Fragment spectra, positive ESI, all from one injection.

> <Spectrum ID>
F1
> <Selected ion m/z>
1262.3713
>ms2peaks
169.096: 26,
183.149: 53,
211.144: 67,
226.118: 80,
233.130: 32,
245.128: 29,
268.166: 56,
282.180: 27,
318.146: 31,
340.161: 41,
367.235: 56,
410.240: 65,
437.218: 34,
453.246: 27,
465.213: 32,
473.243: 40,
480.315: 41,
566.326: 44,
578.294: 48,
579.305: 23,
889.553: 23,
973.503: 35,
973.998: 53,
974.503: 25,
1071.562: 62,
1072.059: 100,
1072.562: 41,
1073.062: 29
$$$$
Unknown. Retention 285 s.

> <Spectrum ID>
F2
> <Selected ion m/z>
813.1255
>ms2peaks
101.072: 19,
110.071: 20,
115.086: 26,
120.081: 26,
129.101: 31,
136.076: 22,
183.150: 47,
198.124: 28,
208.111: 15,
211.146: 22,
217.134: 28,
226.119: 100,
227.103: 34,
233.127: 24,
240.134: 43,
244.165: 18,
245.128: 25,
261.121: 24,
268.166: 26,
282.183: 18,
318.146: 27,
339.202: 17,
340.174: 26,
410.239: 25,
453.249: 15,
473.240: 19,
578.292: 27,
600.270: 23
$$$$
Low-mass fragments fit 136.076 C8H10NO+, 120.081 C8H10N+, 115.086 C5H11N2O+, 110.071 C5H8N3+. Often a marker: 136.076 (tyrosine immonium), 120.081 (phenylalanine immonium), 110.071 (histidine immonium); isomers are possible. Retention 290 s.

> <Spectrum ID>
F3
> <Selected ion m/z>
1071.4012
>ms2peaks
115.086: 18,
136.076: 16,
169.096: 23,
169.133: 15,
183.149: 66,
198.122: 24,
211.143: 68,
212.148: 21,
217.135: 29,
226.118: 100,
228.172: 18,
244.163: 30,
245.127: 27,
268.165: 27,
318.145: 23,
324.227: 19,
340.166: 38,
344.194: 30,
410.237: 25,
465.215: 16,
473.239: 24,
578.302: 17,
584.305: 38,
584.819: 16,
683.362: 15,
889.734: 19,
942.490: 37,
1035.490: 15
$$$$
Low-mass fragments fit 136.076 C8H10NO+, 115.086 C5H11N2O+. Often a marker: 136.076 (tyrosine immonium); isomers are possible. Retention 294 s.

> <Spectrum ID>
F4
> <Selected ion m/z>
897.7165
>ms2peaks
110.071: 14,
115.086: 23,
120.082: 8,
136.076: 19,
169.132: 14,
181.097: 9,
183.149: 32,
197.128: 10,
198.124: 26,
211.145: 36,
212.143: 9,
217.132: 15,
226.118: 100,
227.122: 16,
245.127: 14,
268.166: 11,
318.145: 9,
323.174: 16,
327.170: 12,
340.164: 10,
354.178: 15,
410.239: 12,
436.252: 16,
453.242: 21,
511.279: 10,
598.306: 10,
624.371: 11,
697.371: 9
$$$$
Low-mass fragments fit 115.086 C5H11N2O+, 110.071 C5H8N3+. Retention 299 s.

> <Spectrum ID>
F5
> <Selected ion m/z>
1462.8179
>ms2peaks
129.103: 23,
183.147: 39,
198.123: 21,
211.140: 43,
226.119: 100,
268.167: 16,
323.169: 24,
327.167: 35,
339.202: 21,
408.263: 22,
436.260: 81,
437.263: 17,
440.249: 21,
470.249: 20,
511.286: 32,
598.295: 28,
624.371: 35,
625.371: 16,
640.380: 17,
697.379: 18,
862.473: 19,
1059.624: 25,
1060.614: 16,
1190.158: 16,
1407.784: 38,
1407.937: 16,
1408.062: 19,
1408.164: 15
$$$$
Low-mass fragments fit 129.103 C6H13N2O+. Retention 302 s.

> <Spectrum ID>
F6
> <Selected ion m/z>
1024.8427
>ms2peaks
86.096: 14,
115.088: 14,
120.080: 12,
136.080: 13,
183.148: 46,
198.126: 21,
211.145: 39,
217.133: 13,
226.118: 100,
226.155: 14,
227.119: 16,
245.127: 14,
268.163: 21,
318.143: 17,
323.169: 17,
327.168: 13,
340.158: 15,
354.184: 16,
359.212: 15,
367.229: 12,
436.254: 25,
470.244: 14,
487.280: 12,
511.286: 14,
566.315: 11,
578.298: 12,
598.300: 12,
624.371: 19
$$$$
Low-mass fragments fit 120.080 C8H10N+, 86.096 C5H12N+. Retention 304 s.

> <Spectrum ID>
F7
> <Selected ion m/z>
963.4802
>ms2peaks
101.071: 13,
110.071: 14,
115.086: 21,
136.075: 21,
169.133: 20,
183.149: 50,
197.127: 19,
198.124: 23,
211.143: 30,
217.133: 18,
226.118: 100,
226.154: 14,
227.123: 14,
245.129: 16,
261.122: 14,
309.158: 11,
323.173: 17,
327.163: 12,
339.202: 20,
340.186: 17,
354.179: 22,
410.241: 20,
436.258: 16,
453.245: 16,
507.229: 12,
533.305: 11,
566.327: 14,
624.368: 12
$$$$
Low-mass fragments fit 115.086 C5H11N2O+, 110.071 C5H8N3+, 101.071 C4H9N2O+. Retention 308 s.

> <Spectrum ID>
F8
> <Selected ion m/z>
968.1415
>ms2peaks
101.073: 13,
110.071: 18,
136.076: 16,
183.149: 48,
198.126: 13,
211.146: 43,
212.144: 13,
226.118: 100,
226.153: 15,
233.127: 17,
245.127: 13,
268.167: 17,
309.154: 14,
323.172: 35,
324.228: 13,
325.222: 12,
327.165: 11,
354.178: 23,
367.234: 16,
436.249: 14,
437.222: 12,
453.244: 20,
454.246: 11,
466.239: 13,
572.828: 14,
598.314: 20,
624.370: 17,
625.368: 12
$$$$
Low-mass fragments fit 136.076 C8H10NO+, 110.071 C5H8N3+. Often a marker: 136.076 (tyrosine immonium), 110.071 (histidine immonium); isomers are possible. Retention 308 s.

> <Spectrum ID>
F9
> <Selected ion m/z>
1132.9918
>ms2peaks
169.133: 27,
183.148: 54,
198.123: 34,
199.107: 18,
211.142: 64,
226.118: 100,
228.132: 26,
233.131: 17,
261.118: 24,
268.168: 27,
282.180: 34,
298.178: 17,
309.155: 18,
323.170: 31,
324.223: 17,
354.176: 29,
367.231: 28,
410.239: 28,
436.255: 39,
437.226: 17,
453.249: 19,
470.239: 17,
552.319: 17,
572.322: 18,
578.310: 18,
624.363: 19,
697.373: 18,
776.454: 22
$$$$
Unknown. Retention 318 s.

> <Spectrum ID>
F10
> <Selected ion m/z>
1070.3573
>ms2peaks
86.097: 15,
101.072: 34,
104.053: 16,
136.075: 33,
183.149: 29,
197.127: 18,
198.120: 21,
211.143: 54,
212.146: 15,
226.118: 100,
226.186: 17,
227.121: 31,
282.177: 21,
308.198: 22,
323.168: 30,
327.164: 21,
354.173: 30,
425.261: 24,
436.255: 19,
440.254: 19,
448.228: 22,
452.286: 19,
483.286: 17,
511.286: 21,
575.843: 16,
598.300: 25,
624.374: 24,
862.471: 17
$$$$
Low-mass fragments fit 101.072 C4H9N2O+, 86.097 C5H12N+. Often a marker: 86.097 (leucine or isoleucine immonium); isomers are possible. Retention 332 s.

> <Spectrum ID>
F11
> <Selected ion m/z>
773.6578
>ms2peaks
107.087: 5,
119.083: 4,
184.074: 100 [C5H15NO4P+],
185.077: 7,
385.274: 41 [C25H37O3+],
386.280: 14,
390.287: 10,
633.519: 4
$$$$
Probably SM 39:1;O2, C44H89N2O6P, as [M+H]+. This scan alone may not settle the call. Confidence 0.78. Retention 538 s.

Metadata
Organism: Homo sapiens
Mass spectrometer: maXis
Method: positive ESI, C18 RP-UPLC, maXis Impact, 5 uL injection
Material: breast milk
Clinical group: healthy
Extract: methanol-water (4:1)
